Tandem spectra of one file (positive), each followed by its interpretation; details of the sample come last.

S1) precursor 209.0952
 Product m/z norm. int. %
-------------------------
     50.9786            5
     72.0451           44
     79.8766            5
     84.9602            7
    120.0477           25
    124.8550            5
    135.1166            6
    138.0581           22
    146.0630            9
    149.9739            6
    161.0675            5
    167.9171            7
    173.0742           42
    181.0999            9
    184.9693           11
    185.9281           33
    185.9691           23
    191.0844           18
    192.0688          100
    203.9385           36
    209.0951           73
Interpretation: Losses from the precursor: NH3 to 192.0688, H2O to 191.0844, 2 H2O to 173.0742. Small ions: 72.0451 C3H6NO+. No formula scored well. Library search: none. Eluted at 12 s.

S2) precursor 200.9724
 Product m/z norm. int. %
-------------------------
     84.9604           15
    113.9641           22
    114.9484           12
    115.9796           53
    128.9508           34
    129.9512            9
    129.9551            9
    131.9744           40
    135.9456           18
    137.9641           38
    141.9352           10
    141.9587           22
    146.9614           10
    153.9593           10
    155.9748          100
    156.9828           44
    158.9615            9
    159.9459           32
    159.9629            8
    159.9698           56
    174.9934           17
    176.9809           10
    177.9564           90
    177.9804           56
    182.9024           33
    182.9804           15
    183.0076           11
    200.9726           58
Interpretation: Likely inorganic or metal-containing ion. (p = 0.80). Eluted at 12 s.

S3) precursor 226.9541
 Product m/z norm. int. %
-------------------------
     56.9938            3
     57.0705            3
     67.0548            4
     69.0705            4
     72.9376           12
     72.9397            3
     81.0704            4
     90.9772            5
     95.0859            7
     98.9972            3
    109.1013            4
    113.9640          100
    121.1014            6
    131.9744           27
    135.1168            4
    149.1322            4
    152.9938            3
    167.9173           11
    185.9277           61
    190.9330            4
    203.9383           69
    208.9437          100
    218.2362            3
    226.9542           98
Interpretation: Likely inorganic or metal-containing ion. (p = 0.80). Eluted at 13 s.

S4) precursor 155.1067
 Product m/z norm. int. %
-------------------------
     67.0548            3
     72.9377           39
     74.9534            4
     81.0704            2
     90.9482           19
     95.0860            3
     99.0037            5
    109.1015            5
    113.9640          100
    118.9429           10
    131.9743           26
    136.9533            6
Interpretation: Ion C9H15O2+, likely [M+H]+ of C9H14O2; structure open. Much of the strong signal is not assigned to this ion. Eluted at 13 s.

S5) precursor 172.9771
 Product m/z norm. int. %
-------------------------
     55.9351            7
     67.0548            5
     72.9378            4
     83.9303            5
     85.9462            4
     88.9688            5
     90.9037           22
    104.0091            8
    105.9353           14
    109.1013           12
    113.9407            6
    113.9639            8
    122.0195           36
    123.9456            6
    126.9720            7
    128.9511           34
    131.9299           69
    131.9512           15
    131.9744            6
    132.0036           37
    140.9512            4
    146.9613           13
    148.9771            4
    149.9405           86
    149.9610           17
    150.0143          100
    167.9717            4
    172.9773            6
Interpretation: Likely inorganic or metal-containing ion. (p = 0.80). Eluted at 13 s.

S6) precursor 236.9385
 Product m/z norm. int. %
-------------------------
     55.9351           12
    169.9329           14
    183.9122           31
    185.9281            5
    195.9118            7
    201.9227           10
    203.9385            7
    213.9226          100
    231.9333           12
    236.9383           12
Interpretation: Likely inorganic or metal-containing ion. (p = 0.80). Eluted at 14 s.

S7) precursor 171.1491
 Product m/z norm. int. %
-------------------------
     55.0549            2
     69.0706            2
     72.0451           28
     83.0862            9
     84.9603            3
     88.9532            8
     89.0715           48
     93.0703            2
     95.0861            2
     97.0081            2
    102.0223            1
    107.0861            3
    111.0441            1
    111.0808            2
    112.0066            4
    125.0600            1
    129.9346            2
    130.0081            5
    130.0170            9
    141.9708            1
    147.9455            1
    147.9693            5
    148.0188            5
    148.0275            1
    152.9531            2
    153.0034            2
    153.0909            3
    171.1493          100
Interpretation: Ion C9H19N2O+, likely [M+H]+ of C9H18N2O; structure open. (p = 0.85). Eluted at 14 s.
Peaks:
- 171.1493 C9H19N2O+ (precursor)
- 107.0861 C8H11+ (CH8N2O lost)
- 89.0715 C3H9N2O+ (C6H10 lost)
- 83.0862 C6H11+ (C3H8N2O lost)
- 72.0451 C3H6NO+ (C6H13N lost)
- 69.0706 C5H9+
- 55.0549 C4H7+
Structure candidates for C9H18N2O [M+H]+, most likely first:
- 0.33 3-Cyclohexyl-1,1-dimethylurea, CN(C)C(=O)NC1CCCCC1
- 0.67 not listed

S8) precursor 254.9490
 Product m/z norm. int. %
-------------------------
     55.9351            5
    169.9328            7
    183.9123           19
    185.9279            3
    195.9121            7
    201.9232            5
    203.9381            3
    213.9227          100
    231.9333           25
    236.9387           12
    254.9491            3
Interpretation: Likely inorganic or metal-containing ion. (p = 0.80). Eluted at 15 s.

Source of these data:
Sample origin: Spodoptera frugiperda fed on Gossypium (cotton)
Mass spectrometer: Q Exactive
Preparation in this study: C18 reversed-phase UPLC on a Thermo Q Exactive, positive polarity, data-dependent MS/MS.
Material: larval midgut content
Method: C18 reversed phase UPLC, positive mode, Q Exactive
Title: Massive Cotton pos gutcontent faeces
MassIVE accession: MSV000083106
